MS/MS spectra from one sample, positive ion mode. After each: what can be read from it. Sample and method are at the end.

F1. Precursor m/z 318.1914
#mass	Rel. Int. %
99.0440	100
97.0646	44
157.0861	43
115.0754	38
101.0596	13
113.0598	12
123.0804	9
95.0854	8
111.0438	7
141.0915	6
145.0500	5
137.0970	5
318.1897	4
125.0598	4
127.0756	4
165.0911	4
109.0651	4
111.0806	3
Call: Ion C15H28NO6+, likely [M+NH4]+ of C15H24O6; structure open. tR 8.2 min.
Fragment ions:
  95.0854 C7H11+
  97.0646 C6H9O+
  99.0440 C5H7O2+
  101.0596 C5H9O2+
  111.0438 C6H7O2+
  113.0598 C6H9O2+
  115.0754 C6H11O2+
  123.0804 C8H11O+
  125.0598 C7H9O2+
  127.0756 C7H11O2+
  137.0970 C9H13O+
  141.0915 C8H13O2+
  145.0500 C6H9O4+
  157.0861 C8H13O3+
  318.1897 C15H28NO6+ precursor
Structure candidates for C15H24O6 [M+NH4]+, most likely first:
  CC=COC1C(C2COC(C)(C)O2)OC2OC(C)(C)OC21: 11%
  not listed: 89%

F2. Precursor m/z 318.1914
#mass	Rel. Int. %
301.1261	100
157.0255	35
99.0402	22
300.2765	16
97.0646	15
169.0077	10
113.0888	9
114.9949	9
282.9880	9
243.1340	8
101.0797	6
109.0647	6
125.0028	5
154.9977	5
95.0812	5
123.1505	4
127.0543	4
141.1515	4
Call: The ion is C15H28NO6+. A better scan would help confirm this. Some main peaks are unassigned, so the spectrum may be mixed. tR 8.2 min.

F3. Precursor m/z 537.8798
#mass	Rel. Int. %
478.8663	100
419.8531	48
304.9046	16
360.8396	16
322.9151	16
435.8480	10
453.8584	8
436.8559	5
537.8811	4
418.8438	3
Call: Reads as inorganic or metal-containing ion. tR 8.2 min.

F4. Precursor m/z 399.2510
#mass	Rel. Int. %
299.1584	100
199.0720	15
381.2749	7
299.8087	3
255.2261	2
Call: The ion is C18H40O7P+. A better scan would help confirm this. Some main peaks are unassigned, so the spectrum may be mixed. tR 8.3 min.

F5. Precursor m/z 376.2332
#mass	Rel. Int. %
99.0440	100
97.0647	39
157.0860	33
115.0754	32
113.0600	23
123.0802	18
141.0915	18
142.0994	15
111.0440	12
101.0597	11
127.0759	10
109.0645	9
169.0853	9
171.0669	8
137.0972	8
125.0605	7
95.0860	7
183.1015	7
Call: Ion formula probably C18H34NO7+. A better scan would help confirm this. tR 8.3 min.
Fragment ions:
  95.0860 C7H11+
  97.0647 C6H9O+
  99.0440 C5H7O2+
  101.0597 C5H9O2+
  109.0645 C7H9O+
  111.0440 C6H7O2+
  113.0600 C6H9O2+
  115.0754 C6H11O2+
  123.0802 C8H11O+
  125.0605 C7H9O2+
  127.0759 C7H11O2+
  141.0915 C8H13O2+
  157.0860 C8H13O3+
  169.0853 C9H13O3+
  183.1015 C10H15O3+
Structure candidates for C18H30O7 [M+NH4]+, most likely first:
  CCCCCCCCCCCC(=O)OCC(O)C1OC(=O)C(O)=C1O: 22%
  CCCCCCCCCCC(=O)COC1=C(O)C(=O)OC1C(O)CO: 4%
  not listed: 74%

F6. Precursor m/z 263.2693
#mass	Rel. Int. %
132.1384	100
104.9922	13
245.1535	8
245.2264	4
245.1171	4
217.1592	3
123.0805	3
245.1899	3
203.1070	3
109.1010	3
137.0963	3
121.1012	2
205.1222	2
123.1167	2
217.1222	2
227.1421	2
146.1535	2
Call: Ion formula probably C14H35N2O2+. tR 8.4 min.
Fragment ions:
  132.1384 C7H18NO+

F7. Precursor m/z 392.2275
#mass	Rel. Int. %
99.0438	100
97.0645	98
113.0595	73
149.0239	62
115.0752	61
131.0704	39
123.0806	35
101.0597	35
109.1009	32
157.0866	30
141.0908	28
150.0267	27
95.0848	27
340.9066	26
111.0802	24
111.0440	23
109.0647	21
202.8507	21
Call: Ion formula probably C18H34NO8+. A better scan would help confirm this. tR 8.4 min.
Fragment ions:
  95.0848 C7H11+
  97.0645 C6H9O+
  99.0438 C5H7O2+
  101.0597 C5H9O2+
  109.0647 C7H9O+
  109.1009 C8H13+
  111.0440 C6H7O2+
  111.0802 C7H11O+
  113.0595 C6H9O2+
  115.0752 C6H11O2+
  123.0806 C8H11O+
  131.0704 C6H11O3+
  141.0908 C8H13O2+
  149.0239 C8H5O3+
  157.0866 C8H13O3+

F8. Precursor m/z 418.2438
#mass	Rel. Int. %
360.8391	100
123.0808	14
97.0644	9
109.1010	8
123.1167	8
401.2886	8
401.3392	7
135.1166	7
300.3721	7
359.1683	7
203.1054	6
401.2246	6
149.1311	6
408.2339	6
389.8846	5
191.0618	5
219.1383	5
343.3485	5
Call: By mass alone: 135.1166 C10H15+, 123.1167 C9H15+, 123.0808 C8H11O+, 109.1010 C8H13+. tR 8.4 min.

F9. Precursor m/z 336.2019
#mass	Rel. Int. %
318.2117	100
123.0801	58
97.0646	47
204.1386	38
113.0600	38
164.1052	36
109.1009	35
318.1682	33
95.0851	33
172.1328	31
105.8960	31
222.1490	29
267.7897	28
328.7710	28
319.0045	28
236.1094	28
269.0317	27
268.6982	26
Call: Ion formula probably C15H30NO7+. This ion alone may not settle the call. tR 8.5 min.
Fragment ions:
  95.0851 C7H11+
  97.0646 C6H9O+
  109.1009 C8H13+
  113.0600 C6H9O2+
  123.0801 C8H11O+
  172.1328 C9H18NO2+
  204.1386 C13H18NO+
  222.1490 C13H20NO2+

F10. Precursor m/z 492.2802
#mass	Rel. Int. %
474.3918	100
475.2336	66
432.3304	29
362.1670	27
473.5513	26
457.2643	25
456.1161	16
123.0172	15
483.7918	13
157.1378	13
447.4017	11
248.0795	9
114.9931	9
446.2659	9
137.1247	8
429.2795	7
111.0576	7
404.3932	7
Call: The ion is C23H42NO10+. A better scan would help confirm this. tR 8.5 min.

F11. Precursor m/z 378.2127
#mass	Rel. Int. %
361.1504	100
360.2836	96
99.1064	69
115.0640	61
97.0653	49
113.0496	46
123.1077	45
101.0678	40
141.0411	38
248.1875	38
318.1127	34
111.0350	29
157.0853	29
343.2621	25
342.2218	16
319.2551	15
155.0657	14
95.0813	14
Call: By mass alone: 97.0653 C6H9O+. tR 8.5 min.

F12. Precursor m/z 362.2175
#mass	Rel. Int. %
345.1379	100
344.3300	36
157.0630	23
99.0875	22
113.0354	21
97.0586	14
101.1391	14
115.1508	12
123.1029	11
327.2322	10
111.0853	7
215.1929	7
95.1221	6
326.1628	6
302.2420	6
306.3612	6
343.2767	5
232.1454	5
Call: The ion is C17H32NO7+. A better scan would help confirm this. tR 8.5 min.

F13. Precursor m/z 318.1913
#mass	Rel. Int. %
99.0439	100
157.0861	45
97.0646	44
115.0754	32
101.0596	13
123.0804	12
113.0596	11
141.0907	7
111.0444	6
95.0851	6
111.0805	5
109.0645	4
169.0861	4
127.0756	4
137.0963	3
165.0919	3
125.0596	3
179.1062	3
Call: Ion C15H28NO6+, likely [M+NH4]+ of C15H24O6; structure open. tR 8.6 min.
Fragment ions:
  95.0851 C7H11+
  97.0646 C6H9O+
  99.0439 C5H7O2+
  101.0596 C5H9O2+
  109.0645 C7H9O+
  111.0444 C6H7O2+
  111.0805 C7H11O+
  113.0596 C6H9O2+
  115.0754 C6H11O2+
  123.0804 C8H11O+
  141.0907 C8H13O2+
  157.0861 C8H13O3+
Structure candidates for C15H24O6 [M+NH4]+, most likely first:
  CC=COC1C(C2COC(C)(C)O2)OC2OC(C)(C)OC21: 11%
  not listed: 89%

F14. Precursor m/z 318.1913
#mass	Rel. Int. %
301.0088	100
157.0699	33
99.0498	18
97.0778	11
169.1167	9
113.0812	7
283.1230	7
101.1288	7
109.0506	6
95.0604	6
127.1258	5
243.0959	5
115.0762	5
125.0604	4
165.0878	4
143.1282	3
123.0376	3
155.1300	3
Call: The ion is C15H28NO6+. A better scan would help confirm this. Some main peaks are unassigned, so the spectrum may be mixed. tR 8.6 min.

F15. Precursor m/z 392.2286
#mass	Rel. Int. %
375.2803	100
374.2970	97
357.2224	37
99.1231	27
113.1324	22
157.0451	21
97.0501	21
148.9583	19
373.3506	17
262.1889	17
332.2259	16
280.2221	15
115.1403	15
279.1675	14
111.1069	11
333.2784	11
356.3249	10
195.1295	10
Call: Ion formula probably C18H34NO8+. A better scan would help confirm this. tR 8.6 min.

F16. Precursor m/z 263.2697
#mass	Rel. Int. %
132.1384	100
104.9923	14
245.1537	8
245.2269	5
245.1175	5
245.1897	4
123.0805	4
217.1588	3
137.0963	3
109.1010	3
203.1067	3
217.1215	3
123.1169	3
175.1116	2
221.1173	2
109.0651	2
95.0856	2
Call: Ion formula probably C14H35N2O2+. tR 8.6 min.
Fragment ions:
  132.1384 C7H18NO+

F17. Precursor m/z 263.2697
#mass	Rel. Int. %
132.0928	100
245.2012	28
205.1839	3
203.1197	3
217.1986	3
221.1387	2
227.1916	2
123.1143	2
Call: Ion formula probably C14H35N2O2+. A better scan would help confirm this. tR 8.6 min.

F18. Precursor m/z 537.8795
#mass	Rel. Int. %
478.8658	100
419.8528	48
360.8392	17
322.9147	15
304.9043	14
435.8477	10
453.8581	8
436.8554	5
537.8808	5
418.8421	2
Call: Reads as inorganic or metal-containing ion. tR 8.6 min.

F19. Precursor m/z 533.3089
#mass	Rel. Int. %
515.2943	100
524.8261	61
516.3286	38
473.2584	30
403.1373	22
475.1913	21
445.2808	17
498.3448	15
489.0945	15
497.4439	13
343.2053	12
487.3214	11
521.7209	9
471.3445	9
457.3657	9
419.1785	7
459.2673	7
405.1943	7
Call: Ion formula probably C28H46NaO8+. tR 8.7 min.

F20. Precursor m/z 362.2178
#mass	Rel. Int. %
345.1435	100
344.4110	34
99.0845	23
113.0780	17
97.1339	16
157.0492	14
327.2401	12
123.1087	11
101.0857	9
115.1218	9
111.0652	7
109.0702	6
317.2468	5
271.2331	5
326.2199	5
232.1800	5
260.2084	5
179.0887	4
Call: The ion is C17H32NO7+. A better scan would help confirm this. tR 8.8 min.

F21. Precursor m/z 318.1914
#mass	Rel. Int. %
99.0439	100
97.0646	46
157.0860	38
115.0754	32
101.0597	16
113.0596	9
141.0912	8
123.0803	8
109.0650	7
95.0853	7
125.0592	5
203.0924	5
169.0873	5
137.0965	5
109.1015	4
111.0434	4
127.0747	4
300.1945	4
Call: Ion C15H28NO6+, likely [M+NH4]+ of C15H24O6; structure open. tR 8.8 min.
Fragment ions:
  95.0853 C7H11+
  97.0646 C6H9O+
  99.0439 C5H7O2+
  101.0597 C5H9O2+
  109.0650 C7H9O+
  109.1015 C8H13+
  113.0596 C6H9O2+
  115.0754 C6H11O2+
  123.0803 C8H11O+
  125.0592 C7H9O2+
  137.0965 C9H13O+
  141.0912 C8H13O2+
  157.0860 C8H13O3+
  203.0924 C9H15O5+
Structure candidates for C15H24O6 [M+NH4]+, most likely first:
  CC=COC1C(C2COC(C)(C)O2)OC2OC(C)(C)OC21: 11%
  not listed: 89%

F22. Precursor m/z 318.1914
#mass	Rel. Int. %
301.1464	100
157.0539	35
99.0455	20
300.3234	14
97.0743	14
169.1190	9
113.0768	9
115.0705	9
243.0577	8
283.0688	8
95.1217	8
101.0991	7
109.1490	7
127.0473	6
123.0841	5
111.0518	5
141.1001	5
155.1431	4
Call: The ion is C15H28NO6+. A better scan would help confirm this. Some main peaks are unassigned, so the spectrum may be mixed. tR 8.8 min.

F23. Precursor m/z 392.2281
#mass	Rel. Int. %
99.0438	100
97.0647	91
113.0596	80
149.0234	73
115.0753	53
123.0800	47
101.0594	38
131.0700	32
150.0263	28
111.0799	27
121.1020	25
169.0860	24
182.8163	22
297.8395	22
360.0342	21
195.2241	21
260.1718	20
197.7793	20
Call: Ion formula probably C18H34NO8+. A better scan would help confirm this. tR 8.8 min.
Fragment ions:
  97.0647 C6H9O+
  99.0438 C5H7O2+
  101.0594 C5H9O2+
  111.0799 C7H11O+
  113.0596 C6H9O2+
  115.0753 C6H11O2+
  121.1020 C9H13+
  123.0800 C8H11O+
  131.0700 C6H11O3+
  149.0234 C8H5O3+
  169.0860 C9H13O3+

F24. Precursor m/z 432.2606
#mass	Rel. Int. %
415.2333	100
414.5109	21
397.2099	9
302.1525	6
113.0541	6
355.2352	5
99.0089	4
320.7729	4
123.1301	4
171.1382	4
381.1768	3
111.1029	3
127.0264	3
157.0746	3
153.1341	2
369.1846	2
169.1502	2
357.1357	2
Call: Ion formula probably C22H34N5O4+. tR 8.8 min.
Fragment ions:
  355.2352 C17H31N4O4+ (loss of C5H3N)
  415.2333 C22H31N4O4+ (loss of NH3)

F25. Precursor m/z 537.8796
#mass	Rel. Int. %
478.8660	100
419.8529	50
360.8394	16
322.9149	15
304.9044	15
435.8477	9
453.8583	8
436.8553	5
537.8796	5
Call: Reads as inorganic or metal-containing ion. tR 8.9 min.

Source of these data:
Instrument: LTQ Velos ETD
Run type: blank
Method: LC-MS/MS lipidomics positive mode
Dataset: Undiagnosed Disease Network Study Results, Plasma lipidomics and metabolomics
